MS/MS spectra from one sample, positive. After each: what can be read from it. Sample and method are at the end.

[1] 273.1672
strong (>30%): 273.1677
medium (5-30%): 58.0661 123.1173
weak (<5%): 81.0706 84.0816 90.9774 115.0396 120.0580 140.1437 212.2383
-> Fragments with one fitting formula: 140.1437 C9H18N+, 81.0706 C6H9+, 58.0661 C3H8N+. RT 1.3 min.

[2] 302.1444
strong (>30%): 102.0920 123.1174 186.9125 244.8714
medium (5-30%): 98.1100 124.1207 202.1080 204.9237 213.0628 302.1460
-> Fragments with one fitting formula: 102.0920 C5H12NO+. RT 1.3 min.

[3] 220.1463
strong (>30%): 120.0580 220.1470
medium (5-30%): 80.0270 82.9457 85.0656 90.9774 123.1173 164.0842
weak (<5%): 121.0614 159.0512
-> C11H23ClNO+; most likely C11H22ClNO as [M+H]+. No structure assigned. Class: Piperidines. RT 1.3 min.
Annotated peaks: m/z 220.1470 C11H23ClNO+ precursor; m/z 164.0842 C7H15ClNO+ (loss of C4H8); m/z 120.0580 C5H11ClN+ (loss of C6H12O); m/z 85.0656 C5H9O+ (loss of C6H14ClN); m/z 80.0270 C2H7ClN+ (loss of C9H16O)
Structure candidates for C11H22ClNO [M+H]+, most likely first: CC1(C)CC(O)CC(C)(C)N1CCCl (in silico): 0.18; none of these: 0.82

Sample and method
Species: Mus musculus
Instrument: Q Exactive Plus
Material: cells
Treatment: untreated control
Dose: 0
Strain: Neuro-2a
Study: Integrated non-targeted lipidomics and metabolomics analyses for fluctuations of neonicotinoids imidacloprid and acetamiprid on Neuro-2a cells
Tags: imidacloprid, acetamiprid, Neuro-2a cells, lipidomics, metabolomics
MassIVE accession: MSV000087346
